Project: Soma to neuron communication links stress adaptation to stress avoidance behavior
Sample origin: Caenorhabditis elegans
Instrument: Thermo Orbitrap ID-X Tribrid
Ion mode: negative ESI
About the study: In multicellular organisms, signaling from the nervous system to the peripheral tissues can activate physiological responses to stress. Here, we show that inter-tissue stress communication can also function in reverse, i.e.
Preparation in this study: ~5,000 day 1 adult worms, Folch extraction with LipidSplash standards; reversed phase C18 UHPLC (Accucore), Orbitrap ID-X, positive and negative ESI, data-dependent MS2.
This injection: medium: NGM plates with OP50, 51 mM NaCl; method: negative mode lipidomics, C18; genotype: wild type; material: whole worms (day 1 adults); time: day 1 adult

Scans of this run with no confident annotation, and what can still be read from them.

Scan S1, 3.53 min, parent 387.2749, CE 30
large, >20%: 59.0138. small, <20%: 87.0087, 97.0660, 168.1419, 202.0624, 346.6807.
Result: Tentative composition C21H39O6-. The spectrum may be mixed.
Fragment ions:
- m/z 59.0138 C2H3O2-
- m/z 87.0087 C3H3O3-
- m/z 97.0660 C6H9O-

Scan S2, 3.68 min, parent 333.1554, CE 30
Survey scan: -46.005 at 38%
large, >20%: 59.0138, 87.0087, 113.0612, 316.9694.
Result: Tentative composition C15H25O8-.
Fragment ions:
- m/z 59.0138 C2H3O2-
- m/z 87.0087 C3H3O3-
- m/z 113.0612 C6H9O2-

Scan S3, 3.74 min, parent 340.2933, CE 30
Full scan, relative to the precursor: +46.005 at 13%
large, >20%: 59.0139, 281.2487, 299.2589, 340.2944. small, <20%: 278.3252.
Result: Tentative composition C21H39O3-. What was isolated is the M+1 isotope of that ion.

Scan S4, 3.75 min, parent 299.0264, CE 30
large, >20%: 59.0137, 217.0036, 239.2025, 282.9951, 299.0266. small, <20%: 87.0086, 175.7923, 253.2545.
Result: Unassigned. The spectrum may be mixed.

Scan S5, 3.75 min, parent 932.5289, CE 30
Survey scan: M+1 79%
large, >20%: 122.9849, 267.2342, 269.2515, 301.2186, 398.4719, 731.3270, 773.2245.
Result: Tentative composition C48H80NNaO13P-. Another ion of the same compound would help confirm this.

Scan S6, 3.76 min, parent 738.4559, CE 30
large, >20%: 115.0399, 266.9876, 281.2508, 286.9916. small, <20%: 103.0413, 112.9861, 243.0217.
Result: Tentative composition C36H69NO12P-. Another ion of the same compound would help confirm this. The spectrum may be mixed.

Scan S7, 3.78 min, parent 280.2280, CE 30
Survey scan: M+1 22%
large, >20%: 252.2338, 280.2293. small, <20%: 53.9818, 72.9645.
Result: Tentative composition C17H30NO2-.
Fragment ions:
- m/z 252.2338 C16H30NO- loss of CO
- m/z 280.2293 C17H30NO2- precursor

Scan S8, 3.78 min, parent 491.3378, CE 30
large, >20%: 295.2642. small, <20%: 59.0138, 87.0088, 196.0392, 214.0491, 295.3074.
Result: Tentative composition C29H47O6-. Another ion of the same compound would help confirm this. The spectrum may be mixed.
Fragment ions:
- m/z 59.0138 C2H3O2-
- m/z 295.2642 C19H35O2- loss of C10H12O4
